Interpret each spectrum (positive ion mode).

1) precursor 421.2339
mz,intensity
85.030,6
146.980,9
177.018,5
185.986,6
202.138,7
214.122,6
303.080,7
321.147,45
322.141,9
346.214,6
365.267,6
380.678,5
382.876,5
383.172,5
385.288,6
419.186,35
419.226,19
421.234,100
Tentative composition C18H39NaO7P+. This scan alone may not settle the call. Elutes at 530 s.

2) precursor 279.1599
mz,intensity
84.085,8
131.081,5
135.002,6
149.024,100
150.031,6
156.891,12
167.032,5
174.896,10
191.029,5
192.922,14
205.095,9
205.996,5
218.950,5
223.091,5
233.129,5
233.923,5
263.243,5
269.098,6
Ion C16H23O4+, likely [M+H]+ of C16H22O4; structure open. Class: Benzene and substituted derivatives. Estimated probability 0.84. Elutes at 539 s.
Fragment ions: 149.024 C8H5O3+ (loss of C8H18O) | 167.032 C8H7O4+ (loss of C8H16)

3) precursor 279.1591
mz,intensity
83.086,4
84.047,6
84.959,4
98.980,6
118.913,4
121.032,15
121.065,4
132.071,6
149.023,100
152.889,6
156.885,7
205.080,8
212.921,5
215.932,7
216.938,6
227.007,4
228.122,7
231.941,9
Ion C16H23O4+, likely [M+H]+ of C16H22O4; structure open. Class: Benzene and substituted derivatives. Estimated probability 0.82. Elutes at 543 s.
Fragment ions: 83.086 C6H11+ (loss of C10H12O4) | 149.023 C8H5O3+ (loss of C8H18O)
Possible structures for C16H22O4 [M+H]+ (probability): 0.23 Dibutyl phthalate, CCCCOC(=O)c1ccccc1C(=O)OCCCC | 0.04 Diisobutyl phthalate, CC(C)COC(=O)c1ccccc1C(=O)OCC(C)C | 0.73 none of these

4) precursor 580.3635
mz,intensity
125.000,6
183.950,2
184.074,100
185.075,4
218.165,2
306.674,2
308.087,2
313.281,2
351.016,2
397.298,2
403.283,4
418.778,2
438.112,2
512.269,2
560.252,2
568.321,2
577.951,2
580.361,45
Ion C28H55NO9P+, likely [M+H]+ of C28H54NO9P; structure open. This scan alone may not settle the call. Estimated probability 0.74. Elutes at 527 s.
Fragment ions: 125.000 C2H6O4P+ | 403.283 C25H39O4+ (loss of C3H16NO5P) | 580.361 C28H55NO9P+ (precursor)

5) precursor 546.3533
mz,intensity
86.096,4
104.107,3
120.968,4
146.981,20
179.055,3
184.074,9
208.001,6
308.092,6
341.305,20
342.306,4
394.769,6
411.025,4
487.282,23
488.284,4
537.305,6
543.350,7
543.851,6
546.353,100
Tentative composition C26H54NNaO7P+. Elutes at 548 s.

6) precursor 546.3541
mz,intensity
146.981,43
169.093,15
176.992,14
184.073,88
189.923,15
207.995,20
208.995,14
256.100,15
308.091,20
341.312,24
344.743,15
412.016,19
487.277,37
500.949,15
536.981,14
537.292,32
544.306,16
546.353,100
Tentative composition C28H53NO7P+. Elutes at 549 s.

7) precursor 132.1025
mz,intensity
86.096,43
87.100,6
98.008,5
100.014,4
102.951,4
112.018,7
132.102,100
Ion C6H14NO2+, likely [M+H]+ of C6H13NO2; structure open. This scan alone may not settle the call. Estimated probability 0.77. Elutes at 516 s.
Fragment ions: 86.096 C5H12N+ (loss of CH2O2) | 132.102 C6H14NO2+ (precursor)
Possible structures for C6H13NO2 [M+H]+ (probability): 0.36 Leucine, CC(C)CC(N)C(=O)O | 0.07 Isoleucine, CCC(C)C(N)C(=O)O | 0.57 none of these

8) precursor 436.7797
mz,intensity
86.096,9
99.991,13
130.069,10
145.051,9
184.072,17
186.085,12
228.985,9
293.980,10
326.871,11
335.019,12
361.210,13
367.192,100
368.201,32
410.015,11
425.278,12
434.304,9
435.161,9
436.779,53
Low-mass fragments fit 86.096 C5H12N+. Elutes at 540 s.

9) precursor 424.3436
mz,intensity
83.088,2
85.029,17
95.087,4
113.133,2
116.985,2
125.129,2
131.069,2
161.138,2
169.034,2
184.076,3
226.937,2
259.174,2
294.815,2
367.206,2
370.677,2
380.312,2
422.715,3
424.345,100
Low-mass fragments fit 161.138 C6H17N4O+, 85.029 C4H5O2+. Elutes at 514 s.

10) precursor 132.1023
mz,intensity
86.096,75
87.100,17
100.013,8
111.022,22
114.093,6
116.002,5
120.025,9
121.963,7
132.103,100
Ion C6H14NO2+, likely [M+H]+ of C6H13NO2; structure open. Class: Carboxylic acids and derivatives. This scan alone may not settle the call. Estimated probability 0.89. Elutes at 549 s.
Fragment ions: 86.096 C5H12N+ (loss of CH2O2) | 132.103 C6H14NO2+ (precursor)
Possible structures for C6H13NO2 [M+H]+ (probability): 0.15 Leucine, CC(C)CC(N)C(=O)O | 0.03 Isoleucine, CCC(C)C(N)C(=O)O | 0.82 none of these

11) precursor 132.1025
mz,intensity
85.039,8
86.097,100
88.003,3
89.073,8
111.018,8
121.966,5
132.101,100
Ion formula C6H14NO2+; adduct and structure open. This scan alone may not settle the call. Elutes at 550 s.

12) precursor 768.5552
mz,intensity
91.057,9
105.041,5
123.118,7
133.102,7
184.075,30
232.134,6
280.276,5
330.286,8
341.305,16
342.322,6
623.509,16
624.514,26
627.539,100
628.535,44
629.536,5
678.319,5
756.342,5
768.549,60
Ion formula C43H79NO8P+; adduct and structure open. Elutes at 530 s.

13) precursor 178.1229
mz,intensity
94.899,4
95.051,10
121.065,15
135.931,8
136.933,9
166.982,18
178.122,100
Tentative composition C11H16NO+. This scan alone may not settle the call. Elutes at 535 s.

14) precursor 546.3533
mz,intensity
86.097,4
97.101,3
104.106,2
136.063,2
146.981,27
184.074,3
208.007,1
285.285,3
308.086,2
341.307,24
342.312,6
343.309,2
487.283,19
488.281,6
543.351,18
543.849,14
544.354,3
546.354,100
Tentatively the lipid LPC 18:0 (C26H54NO7P, [M+Na]+). Elutes at 546 s.

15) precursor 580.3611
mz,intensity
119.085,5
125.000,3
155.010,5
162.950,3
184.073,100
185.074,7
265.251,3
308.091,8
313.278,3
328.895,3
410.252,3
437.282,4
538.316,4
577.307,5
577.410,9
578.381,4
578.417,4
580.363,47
Tentative composition C28H55NO9P+. Class: Glycerophospholipids. Estimated probability 0.55. Elutes at 525 s.
Fragment ions: 119.085 C9H11+ | 155.010 C3H8O5P+ | 184.073 C5H15NO4P+ | 538.316 C25H49NO9P+ (loss of C3H6) | 580.363 C28H55NO9P+ (precursor)

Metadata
Organism or sample type: Mus musculus
Mass spectrometer: maXis
Sample metadata: health: autism spectrum disorder model
Title: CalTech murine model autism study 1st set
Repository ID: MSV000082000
